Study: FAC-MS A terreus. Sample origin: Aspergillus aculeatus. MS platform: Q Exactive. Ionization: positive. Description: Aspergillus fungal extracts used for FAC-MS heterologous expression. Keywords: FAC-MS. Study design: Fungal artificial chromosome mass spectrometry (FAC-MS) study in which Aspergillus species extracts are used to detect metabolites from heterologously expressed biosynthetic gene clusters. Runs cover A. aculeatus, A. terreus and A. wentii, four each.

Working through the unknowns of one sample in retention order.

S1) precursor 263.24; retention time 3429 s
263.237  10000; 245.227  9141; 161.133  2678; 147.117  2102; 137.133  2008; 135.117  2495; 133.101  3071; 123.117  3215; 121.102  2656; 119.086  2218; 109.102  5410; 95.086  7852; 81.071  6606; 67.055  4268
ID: Unknown.

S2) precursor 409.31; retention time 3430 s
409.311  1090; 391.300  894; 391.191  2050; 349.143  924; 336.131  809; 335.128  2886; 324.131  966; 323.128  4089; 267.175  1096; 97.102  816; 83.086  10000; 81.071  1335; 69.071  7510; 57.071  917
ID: Small ions: 97.102 C7H13+, 83.086 C6H11+, 81.071 C6H9+, 69.071 C5H9+, 57.071 C4H9+.

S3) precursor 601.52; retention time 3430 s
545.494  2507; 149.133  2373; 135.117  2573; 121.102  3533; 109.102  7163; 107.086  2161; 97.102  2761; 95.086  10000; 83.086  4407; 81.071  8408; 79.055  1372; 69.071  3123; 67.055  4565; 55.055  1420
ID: Small ions: 121.102 C9H13+, 109.102 C8H13+, 107.086 C8H11+, 97.102 C7H13+, 95.086 C7H11+, 83.086 C6H11+, 81.071 C6H9+, 79.055 C6H7+, 69.071 C5H9+, 67.055 C5H7+, 55.055 C4H7+.

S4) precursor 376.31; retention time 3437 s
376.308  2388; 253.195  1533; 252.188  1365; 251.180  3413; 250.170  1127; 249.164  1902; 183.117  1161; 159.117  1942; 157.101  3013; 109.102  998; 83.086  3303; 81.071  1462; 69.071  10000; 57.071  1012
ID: Small ions: 159.117 C12H15+, 157.101 C12H13+, 109.102 C8H13+, 83.086 C6H11+, 81.071 C6H9+, 69.071 C5H9+, 57.071 C4H9+.

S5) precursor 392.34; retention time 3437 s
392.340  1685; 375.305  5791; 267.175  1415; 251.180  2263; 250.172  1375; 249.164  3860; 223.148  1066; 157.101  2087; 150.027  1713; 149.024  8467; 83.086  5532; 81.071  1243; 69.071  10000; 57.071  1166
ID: Small ions: 157.101 C12H13+, 83.086 C6H11+, 81.071 C6H9+, 69.071 C5H9+, 57.071 C4H9+.

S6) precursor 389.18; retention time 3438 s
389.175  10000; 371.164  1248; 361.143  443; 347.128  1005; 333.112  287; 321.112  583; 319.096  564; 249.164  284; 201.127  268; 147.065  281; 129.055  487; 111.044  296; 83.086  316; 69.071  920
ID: Small ions: 111.044 C6H7O2+, 83.086 C6H11+, 69.071 C5H9+.

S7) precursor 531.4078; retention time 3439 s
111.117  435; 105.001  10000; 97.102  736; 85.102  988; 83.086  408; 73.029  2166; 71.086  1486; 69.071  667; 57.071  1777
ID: Small ions: 97.102 C7H13+, 85.102 C6H13+, 73.029 C3H5O2+, 71.086 C5H11+, 69.071 C5H9+, 57.071 C4H9+. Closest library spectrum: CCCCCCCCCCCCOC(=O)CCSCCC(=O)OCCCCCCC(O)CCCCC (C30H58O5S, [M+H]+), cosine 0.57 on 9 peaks; too weak to name it.

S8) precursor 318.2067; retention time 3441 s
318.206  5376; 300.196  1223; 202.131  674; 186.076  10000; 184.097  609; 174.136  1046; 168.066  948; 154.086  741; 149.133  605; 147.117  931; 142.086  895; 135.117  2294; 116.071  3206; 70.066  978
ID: Small ions: 147.117 C11H15+, 116.071 C5H10NO2+, 70.066 C4H8N+.

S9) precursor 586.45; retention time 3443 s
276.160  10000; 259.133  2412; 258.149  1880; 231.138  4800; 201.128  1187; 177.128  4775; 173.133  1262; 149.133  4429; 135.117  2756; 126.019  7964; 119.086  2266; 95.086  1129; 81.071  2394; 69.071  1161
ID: Small ions: 126.019 C5H4NO3+, 119.086 C9H11+, 95.086 C7H11+, 81.071 C6H9+, 69.071 C5H9+.

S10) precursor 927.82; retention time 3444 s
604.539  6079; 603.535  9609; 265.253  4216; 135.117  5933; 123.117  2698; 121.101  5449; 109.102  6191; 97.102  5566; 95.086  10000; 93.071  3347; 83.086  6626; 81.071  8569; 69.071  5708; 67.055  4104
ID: Ion formula probably C59H108NO6+.

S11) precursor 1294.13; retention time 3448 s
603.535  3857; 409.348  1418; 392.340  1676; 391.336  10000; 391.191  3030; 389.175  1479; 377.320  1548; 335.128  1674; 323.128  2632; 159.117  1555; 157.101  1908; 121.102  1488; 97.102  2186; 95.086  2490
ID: Small ions: 159.117 C12H15+, 157.101 C12H13+, 121.102 C9H13+, 97.102 C7H13+, 95.086 C7H11+.

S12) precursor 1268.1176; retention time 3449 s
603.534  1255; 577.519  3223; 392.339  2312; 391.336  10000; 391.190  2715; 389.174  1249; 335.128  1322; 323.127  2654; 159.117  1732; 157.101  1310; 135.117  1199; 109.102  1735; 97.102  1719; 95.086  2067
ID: Small ions: 159.117 C12H15+, 157.101 C12H13+, 109.102 C8H13+, 97.102 C7H13+, 95.086 C7H11+.

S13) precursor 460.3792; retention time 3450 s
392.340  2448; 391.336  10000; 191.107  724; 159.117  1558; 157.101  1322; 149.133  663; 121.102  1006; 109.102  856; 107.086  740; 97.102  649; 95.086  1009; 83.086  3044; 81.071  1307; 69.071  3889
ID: Small ions: 159.117 C12H15+, 157.101 C12H13+, 121.102 C9H13+, 109.102 C8H13+, 107.086 C8H11+, 97.102 C7H13+, 95.086 C7H11+, 83.086 C6H11+, 81.071 C6H9+, 69.071 C5H9+.

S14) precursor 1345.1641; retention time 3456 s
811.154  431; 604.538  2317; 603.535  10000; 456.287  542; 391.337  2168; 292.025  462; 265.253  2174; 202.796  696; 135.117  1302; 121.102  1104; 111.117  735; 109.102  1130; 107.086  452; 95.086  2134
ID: Small ions: 121.102 C9H13+, 111.117 C8H15+, 109.102 C8H13+, 95.086 C7H11+.

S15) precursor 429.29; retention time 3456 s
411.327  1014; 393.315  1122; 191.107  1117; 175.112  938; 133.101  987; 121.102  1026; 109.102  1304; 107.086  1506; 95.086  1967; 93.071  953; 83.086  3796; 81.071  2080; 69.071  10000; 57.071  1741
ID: Small ions: 133.101 C10H13+, 121.102 C9H13+, 109.102 C8H13+, 107.086 C8H11+, 95.086 C7H11+, 93.071 C7H9+, 83.086 C6H11+, 81.071 C6H9+, 69.071 C5H9+, 57.071 C4H9+.

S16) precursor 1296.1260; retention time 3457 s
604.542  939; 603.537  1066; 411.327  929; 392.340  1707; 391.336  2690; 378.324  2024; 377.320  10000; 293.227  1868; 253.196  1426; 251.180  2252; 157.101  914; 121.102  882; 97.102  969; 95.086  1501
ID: Small ions: 157.101 C12H13+, 121.102 C9H13+, 97.102 C7H13+, 95.086 C7H11+.

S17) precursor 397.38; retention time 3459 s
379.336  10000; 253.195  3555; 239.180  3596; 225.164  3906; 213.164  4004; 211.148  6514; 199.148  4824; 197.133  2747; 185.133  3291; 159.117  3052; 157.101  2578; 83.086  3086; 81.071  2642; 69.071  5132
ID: Small ions: 159.117 C12H15+, 157.101 C12H13+, 83.086 C6H11+, 81.071 C6H9+, 69.071 C5H9+.

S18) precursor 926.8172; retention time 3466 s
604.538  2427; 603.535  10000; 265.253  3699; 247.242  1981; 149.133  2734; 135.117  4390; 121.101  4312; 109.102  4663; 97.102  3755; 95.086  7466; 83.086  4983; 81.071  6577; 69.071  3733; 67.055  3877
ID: Small ions: 121.101 C9H13+, 109.102 C8H13+, 97.102 C7H13+, 95.086 C7H11+, 83.086 C6H11+, 81.071 C6H9+, 69.071 C5H9+, 67.055 C5H7+.

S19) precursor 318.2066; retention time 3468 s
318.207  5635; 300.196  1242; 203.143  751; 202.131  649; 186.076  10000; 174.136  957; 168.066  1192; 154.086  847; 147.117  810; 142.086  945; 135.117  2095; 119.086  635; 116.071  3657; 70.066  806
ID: Small ions: 147.117 C11H15+, 119.086 C9H11+, 116.071 C5H10NO2+, 70.066 C4H8N+.

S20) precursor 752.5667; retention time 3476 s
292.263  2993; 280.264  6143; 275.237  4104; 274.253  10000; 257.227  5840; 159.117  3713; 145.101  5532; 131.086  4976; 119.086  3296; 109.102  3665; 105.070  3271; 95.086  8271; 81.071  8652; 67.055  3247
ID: Small ions: 159.117 C12H15+, 145.101 C11H13+, 131.086 C10H11+, 119.086 C9H11+, 109.102 C8H13+, 105.070 C8H9+, 95.086 C7H11+, 81.071 C6H9+, 67.055 C5H7+.

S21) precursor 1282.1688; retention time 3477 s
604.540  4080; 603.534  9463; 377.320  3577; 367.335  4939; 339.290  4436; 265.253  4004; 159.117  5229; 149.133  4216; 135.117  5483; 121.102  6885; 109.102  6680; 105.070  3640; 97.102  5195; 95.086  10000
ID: Small ions: 159.117 C12H15+, 121.102 C9H13+, 109.102 C8H13+, 105.070 C8H9+, 97.102 C7H13+, 95.086 C7H11+.

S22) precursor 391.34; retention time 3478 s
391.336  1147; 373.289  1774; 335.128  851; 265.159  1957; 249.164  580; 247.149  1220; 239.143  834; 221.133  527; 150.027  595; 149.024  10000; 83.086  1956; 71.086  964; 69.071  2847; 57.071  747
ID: Small ions: 83.086 C6H11+, 71.086 C5H11+, 69.071 C5H9+, 57.071 C4H9+. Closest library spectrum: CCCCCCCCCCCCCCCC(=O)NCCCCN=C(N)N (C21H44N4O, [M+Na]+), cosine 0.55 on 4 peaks; too weak to name it.

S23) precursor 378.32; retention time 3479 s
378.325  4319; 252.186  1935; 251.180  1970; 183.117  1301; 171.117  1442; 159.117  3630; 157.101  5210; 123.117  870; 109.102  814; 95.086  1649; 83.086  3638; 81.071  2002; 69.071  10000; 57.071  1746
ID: Small ions: 171.117 C13H15+, 159.117 C12H15+, 157.101 C12H13+, 123.117 C9H15+, 109.102 C8H13+, 95.086 C7H11+, 83.086 C6H11+, 81.071 C6H9+, 69.071 C5H9+, 57.071 C4H9+.

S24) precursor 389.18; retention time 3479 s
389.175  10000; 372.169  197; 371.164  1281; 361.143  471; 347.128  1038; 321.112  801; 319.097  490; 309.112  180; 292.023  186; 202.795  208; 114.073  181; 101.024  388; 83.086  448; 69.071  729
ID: Small ions: 101.024 C4H5O3+, 83.086 C6H11+, 69.071 C5H9+.

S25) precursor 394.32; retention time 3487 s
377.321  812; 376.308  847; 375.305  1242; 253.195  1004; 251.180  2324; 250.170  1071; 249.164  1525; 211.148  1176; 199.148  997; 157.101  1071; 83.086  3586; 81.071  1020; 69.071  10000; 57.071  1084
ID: Small ions: 157.101 C12H13+, 83.086 C6H11+, 81.071 C6H9+, 69.071 C5H9+, 57.071 C4H9+.

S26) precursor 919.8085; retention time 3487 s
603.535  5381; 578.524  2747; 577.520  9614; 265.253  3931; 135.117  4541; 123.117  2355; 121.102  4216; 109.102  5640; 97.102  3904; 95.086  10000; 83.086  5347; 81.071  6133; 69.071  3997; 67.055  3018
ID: Small ions: 123.117 C9H15+, 121.102 C9H13+, 109.102 C8H13+, 97.102 C7H13+, 95.086 C7H11+, 83.086 C6H11+, 81.071 C6H9+, 69.071 C5H9+, 67.055 C5H7+.

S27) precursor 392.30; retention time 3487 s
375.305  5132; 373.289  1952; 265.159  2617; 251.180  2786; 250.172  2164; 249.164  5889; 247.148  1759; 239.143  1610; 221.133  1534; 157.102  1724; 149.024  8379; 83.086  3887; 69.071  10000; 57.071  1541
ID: Small ions: 157.102 C12H13+, 83.086 C6H11+, 69.071 C5H9+, 57.071 C4H9+.

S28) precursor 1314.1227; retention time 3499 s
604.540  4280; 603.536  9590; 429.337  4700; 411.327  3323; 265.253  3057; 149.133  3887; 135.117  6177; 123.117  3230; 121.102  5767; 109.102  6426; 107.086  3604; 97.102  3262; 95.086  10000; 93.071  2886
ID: Small ions: 123.117 C9H15+, 121.102 C9H13+, 109.102 C8H13+, 107.086 C8H11+, 97.102 C7H13+, 95.086 C7H11+, 93.071 C7H9+.

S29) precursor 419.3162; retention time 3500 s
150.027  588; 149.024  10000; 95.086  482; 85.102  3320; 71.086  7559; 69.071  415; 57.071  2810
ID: Small ions: 85.102 C6H13+, 71.086 C5H11+, 57.071 C4H9+.
